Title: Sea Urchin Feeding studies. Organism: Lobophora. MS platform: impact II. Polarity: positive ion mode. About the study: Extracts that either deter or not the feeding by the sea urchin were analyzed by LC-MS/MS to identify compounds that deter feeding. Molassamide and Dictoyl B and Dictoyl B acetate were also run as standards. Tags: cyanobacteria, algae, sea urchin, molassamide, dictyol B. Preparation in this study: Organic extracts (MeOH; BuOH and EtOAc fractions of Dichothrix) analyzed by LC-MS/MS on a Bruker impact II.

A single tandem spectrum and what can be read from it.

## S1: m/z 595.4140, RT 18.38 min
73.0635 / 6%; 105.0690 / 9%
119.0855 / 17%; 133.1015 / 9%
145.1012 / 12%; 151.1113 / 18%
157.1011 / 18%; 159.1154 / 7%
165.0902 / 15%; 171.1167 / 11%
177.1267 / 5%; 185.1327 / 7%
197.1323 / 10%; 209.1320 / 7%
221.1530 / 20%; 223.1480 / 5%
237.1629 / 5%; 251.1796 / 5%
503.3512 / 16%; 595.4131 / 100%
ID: Ranked ion formulas (unconfirmed): C41H55O3+, score 0.74. If right, neutral C41H54O3, [M+H]+. Under C41H55O3+: assigned ions: 503.3512 C34H47O3+, 251.1796 C19H23+, 237.1629 C18H21+, 223.1480 C17H19+, 221.1530 C14H21O2+, 209.1320 C16H17+, 197.1323 C15H17+, 185.1327 C14H17+, 177.1267 C12H17O+, 171.1167 C13H15+, 165.0902 C10H13O2+, 157.1011 C12H13+, 151.1113 C10H15O+, 145.1012 C11H13+, 133.1015 C10H13+, 119.0855 C9H11+, 105.0690 C8H9+. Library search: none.
